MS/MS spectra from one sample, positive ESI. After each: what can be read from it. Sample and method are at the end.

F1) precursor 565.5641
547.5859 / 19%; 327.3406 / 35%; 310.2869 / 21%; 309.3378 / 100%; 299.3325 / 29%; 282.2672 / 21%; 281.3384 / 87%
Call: The ion is C36H73N2O2+. This scan alone may not settle the call. RT = 3611 s

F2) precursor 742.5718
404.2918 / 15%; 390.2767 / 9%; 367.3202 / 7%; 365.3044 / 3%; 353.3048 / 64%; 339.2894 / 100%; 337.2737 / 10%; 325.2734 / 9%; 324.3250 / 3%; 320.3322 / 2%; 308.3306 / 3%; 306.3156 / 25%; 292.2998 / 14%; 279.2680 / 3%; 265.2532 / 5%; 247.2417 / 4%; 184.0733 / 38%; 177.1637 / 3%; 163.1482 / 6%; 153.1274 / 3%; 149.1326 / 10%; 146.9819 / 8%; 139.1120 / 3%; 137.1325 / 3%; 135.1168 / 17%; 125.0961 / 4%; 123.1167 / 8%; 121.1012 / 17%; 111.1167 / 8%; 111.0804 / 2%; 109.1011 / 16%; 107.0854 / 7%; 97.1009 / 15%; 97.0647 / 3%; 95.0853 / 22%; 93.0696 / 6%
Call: Tentative composition C42H81NO7P+. RT = 3557 s.
Fragment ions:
  93.0696 C7H9+
  95.0853 C7H11+
  97.1009 C7H13+
  107.0854 C8H11+
  109.1011 C8H13+
  111.1167 C8H15+
  121.1012 C9H13+
  123.1167 C9H15+
  135.1168 C10H15+
  149.1326 C11H17+
  163.1482 C12H19+
  184.0733 C5H15NO4P+
  247.2417 C18H31+
  265.2532 C18H33O+
  292.2998 C20H38N+
  306.3156 C21H40N+
  325.2734 C20H37O3+
  337.2737 C21H37O3+
  339.2894 C21H39O3+
  353.3048 C22H41O3+
  367.3202 C23H43O3+
  390.2767 C20H41NO4P+
  404.2918 C21H43NO4P+

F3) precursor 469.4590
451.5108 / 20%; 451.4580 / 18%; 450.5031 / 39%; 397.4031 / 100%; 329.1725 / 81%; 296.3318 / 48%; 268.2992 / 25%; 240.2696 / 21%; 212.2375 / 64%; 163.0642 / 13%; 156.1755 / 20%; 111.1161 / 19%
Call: Tentative composition C30H61O3+. This scan alone may not settle the call. RT = 3674 s

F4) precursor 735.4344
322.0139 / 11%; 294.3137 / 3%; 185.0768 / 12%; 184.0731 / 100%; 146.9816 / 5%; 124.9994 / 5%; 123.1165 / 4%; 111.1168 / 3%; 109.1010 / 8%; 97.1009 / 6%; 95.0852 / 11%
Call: Low-mass fragments fit 109.1010 C8H13+, 97.1009 C7H13+, 95.0852 C7H11+. RT = 3671 s

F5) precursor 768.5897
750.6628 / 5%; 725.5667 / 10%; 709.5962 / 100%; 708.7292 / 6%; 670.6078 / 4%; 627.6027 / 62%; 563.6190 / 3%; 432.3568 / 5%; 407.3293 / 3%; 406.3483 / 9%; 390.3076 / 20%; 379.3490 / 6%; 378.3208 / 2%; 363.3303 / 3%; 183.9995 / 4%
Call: Tentative composition C44H83NO7P+. This scan alone may not settle the call. RT = 3602 s

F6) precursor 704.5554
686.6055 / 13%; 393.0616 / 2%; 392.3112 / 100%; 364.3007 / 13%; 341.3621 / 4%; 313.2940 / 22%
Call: The ion is C39H79NO7P+. This scan alone may not settle the call. RT = 3604 s

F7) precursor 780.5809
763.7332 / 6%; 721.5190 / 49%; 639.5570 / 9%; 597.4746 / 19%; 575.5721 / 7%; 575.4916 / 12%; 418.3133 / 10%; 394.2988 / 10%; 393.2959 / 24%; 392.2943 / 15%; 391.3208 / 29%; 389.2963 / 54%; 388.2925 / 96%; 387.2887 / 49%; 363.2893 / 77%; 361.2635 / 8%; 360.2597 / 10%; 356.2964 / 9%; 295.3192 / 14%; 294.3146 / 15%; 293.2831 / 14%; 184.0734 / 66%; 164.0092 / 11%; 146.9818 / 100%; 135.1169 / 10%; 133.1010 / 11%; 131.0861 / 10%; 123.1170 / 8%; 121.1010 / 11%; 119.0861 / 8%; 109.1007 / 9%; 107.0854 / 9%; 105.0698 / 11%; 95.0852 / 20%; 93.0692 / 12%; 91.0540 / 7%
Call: Low-mass fragments fit 135.1169 C10H15+, 133.1010 C10H13+, 131.0861 C10H11+, 123.1170 C9H15+, 121.1010 C9H13+, 119.0861 C9H11+, 109.1007 C8H13+, 107.0854 C8H11+, 105.0698 C8H9+, 95.0852 C7H11+, 93.0692 C7H9+, 91.0540 C7H7+. RT = 3560 s

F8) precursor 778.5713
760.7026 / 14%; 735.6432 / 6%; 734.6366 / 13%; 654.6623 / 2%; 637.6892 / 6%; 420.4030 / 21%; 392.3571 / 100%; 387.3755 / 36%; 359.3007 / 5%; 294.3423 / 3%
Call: The ion is C45H81NO7P+. This scan alone may not settle the call. (p = 0.98). RT = 3576 s

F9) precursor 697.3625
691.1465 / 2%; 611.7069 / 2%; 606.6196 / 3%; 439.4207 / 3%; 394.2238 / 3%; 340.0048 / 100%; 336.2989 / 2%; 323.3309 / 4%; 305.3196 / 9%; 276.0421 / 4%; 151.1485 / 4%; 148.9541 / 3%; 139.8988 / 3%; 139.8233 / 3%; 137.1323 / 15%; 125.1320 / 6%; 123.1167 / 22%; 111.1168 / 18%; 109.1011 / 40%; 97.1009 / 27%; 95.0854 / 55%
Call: Low-mass fragments fit 137.1323 C10H17+, 125.1320 C9H17+, 123.1167 C9H15+, 111.1168 C8H15+, 109.1011 C8H13+, 97.1009 C7H13+, 95.0854 C7H11+. RT = 3560 s

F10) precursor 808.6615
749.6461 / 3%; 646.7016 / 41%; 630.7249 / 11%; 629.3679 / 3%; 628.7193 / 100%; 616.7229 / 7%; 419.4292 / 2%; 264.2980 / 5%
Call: The ion is C48H90NO8+. This scan alone may not settle the call. Some main peaks are unassigned, so the spectrum may be mixed. RT = 3620 s

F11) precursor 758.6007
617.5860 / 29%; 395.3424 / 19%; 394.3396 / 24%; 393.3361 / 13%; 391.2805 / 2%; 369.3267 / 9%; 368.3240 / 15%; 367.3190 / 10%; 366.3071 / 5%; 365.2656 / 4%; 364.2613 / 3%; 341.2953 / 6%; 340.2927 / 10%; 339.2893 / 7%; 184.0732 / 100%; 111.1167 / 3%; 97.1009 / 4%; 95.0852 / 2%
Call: Tentative composition C43H85NO7P+. (p = 0.81). RT = 3653 s.
Fragment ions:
  97.1009 C7H13+
  184.0732 C5H15NO4P+
  339.2893 C21H39O3+
  367.3190 C23H43O3+
  393.3361 C25H45O3+
  617.5860 C41H77O3+

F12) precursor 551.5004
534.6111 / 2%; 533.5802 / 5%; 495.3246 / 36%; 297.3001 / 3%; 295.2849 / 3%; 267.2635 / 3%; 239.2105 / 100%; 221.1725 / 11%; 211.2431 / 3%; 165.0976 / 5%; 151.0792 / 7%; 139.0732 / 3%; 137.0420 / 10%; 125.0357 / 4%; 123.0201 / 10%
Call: Tentative composition C35H67O4+. This scan alone may not settle the call. RT = 3662 s

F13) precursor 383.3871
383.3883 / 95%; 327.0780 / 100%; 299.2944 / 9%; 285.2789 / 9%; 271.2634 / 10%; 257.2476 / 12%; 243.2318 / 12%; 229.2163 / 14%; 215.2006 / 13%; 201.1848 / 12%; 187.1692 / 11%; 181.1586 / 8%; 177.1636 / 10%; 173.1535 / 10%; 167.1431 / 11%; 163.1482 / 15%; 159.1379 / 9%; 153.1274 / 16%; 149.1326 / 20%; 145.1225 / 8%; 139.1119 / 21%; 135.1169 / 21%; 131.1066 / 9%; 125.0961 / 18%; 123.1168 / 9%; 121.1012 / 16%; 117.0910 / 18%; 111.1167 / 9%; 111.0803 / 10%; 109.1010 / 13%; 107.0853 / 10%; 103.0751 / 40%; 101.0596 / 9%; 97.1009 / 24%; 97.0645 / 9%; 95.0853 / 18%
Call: Ion C25H51O2+, likely [M+H]+ of C25H50O2; structure open. (p = 0.87). RT = 3581 s.
Structure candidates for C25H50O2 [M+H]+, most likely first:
  38% Methyl tetracosanoate, CCCCCCCCCCCCCCCCCCCCCCCC(=O)OC
  62% something else
Fragment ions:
  95.0853 C7H11+
  97.0645 C6H9O+
  97.1009 C7H13+
  101.0596 C5H9O2+
  103.0751 C5H11O2+
  107.0853 C8H11+
  109.1010 C8H13+
  111.0803 C7H11O+
  111.1167 C8H15+
  117.0910 C6H13O2+
  121.1012 C9H13+
  123.1168 C9H15+
  125.0961 C8H13O+
  131.1066 C7H15O2+
  135.1169 C10H15+
  139.1119 C9H15O+
  145.1225 C8H17O2+
  149.1326 C11H17+
  153.1274 C10H17O+
  159.1379 C9H19O2+
  163.1482 C12H19+
  167.1431 C11H19O+
  173.1535 C10H21O2+
  177.1636 C13H21+
  181.1586 C12H21O+
  187.1692 C11H23O2+
  201.1848 C12H25O2+
  215.2006 C13H27O2+
  229.2163 C14H29O2+
  243.2318 C15H31O2+
  257.2476 C16H33O2+
  271.2634 C17H35O2+
  285.2789 C18H37O2+ (loss of C7H14)
  299.2944 C19H39O2+ (loss of C6H12)
  383.3883 C25H51O2+ precursor

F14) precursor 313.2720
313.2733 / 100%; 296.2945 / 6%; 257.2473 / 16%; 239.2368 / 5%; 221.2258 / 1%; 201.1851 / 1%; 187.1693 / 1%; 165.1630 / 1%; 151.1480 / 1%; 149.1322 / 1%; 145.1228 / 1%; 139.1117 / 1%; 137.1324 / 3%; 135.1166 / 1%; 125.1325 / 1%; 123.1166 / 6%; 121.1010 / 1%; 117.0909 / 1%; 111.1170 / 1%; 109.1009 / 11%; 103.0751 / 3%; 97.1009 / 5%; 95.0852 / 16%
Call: Likely the lipid MG 16:0 (C19H38O4, [M+H-H2O]+). (p = 0.73). RT = 3665 s.
Fragment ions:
  95.0852 C7H11+
  97.1009 C7H13+
  103.0751 C5H11O2+
  109.1009 C8H13+
  111.1170 C8H15+
  117.0909 C6H13O2+
  121.1010 C9H13+
  123.1166 C9H15+
  125.1325 C9H17+
  135.1166 C10H15+
  137.1324 C10H17+
  151.1480 C11H19+
  165.1630 C12H21+
  221.2258 C16H29+ (loss of C3H8O3)
  239.2368 C16H31O+ (loss of C3H6O2)
  257.2473 C16H33O2+ (loss of C3H4O)
  313.2733 C19H37O3+ precursor

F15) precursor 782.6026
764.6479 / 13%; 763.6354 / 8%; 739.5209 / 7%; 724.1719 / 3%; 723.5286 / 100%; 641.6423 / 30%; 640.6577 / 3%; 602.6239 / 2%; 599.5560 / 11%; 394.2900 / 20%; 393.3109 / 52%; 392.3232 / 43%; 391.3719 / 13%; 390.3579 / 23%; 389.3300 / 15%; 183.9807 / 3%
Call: Tentative composition C45H85NO7P+. This scan alone may not settle the call. RT = 3600 s

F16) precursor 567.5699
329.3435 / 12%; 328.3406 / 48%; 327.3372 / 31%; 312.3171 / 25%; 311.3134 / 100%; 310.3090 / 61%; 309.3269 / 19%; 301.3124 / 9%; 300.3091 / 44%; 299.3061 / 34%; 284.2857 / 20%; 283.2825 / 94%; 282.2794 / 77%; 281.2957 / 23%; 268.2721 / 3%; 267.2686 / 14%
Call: The ion is C36H73N2O2+. What was isolated is the M+2 isotope of that ion. RT = 3617 s

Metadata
Organism: Homo sapiens
Instrument: LTQ Orbitrap Velos
Preparation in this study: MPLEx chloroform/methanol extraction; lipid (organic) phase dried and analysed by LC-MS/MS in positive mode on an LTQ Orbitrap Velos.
Method: lipidomics, positive mode
Treatment: MERS-CoV delta35 mutant infection
Time: 7 hours
Material: Calu-3 2B4 cells
Data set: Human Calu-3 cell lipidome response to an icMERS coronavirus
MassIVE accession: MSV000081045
